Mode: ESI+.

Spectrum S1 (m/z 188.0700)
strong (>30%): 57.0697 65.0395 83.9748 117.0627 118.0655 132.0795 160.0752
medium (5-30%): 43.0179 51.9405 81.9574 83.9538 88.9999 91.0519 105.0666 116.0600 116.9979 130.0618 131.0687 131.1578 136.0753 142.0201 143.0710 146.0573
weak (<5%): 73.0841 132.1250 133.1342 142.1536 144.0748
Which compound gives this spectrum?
Composition C11H10NO2+; not identified further.

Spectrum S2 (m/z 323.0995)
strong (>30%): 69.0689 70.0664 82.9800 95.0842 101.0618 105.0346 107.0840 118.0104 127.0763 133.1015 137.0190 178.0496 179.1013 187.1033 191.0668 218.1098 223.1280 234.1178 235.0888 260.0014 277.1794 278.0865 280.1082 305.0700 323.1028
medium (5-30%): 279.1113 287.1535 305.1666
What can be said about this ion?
Precursor loses CO2 to 279.1113. Low-mass fragments fit 133.1015 C10H13+, 127.0763 C7H11O2+, 69.0689 C5H9+. No confident formula. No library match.

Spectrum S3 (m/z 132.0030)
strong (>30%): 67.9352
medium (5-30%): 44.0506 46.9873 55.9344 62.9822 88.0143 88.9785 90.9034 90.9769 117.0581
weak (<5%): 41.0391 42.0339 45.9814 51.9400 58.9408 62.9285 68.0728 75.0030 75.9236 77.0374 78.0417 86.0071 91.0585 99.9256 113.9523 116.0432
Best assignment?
Reads as inorganic or metal-containing ion.

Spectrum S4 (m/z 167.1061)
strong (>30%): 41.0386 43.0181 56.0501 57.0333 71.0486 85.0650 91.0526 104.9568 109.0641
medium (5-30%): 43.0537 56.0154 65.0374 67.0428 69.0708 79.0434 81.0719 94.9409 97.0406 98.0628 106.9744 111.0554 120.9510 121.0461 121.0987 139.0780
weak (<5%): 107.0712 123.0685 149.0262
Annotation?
Ion C10H15O2+, likely [M+H]+ of C10H14O2; structure open.

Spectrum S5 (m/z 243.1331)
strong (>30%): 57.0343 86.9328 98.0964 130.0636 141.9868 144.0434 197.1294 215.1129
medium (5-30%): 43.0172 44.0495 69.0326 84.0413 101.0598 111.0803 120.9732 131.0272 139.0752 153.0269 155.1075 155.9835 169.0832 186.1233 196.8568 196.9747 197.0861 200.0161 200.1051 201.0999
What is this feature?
Best ion formula, uncertain: C11H19N2O4+.
Annotated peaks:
- m/z 197.1294 C10H17N2O2+
- m/z 155.1075 C9H15O2+
- m/z 144.0434 C9H6NO+
- m/z 139.0752 C8H11O2+
- m/z 130.0636 C9H8N+
- m/z 111.0803 C7H11O+
- m/z 101.0598 C5H9O2+
- m/z 98.0964 C6H12N+
- m/z 69.0326 C4H5O+
- m/z 57.0343 C3H5O+
- m/z 44.0495 C2H6N+
- m/z 43.0172 C2H3O+

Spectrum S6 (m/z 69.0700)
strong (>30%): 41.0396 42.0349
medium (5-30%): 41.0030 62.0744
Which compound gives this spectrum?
Best ion formula, uncertain: C5H9+.
Annotated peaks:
- m/z 41.0396 C3H5+

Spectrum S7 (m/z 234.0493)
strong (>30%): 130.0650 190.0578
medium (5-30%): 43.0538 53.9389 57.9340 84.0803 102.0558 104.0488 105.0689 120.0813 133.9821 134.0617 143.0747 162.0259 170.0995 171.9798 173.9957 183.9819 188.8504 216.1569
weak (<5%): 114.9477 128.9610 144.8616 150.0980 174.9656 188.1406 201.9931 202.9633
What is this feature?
Low-mass fragments fit 102.0558 C4H8NO2+, 43.0538 C3H7+. No confident formula. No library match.

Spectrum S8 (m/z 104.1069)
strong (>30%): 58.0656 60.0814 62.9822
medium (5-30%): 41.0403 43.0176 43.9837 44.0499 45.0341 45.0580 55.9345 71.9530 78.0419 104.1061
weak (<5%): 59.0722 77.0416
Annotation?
Composition C5H14NO+; not identified further. Much of the strong signal is not assigned to this ion.

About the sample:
Source: Homo sapiens
MS platform: 6545 Q-TOF LC/MS
Data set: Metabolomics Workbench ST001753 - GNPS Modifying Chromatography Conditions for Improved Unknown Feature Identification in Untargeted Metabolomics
Tags: GNPS
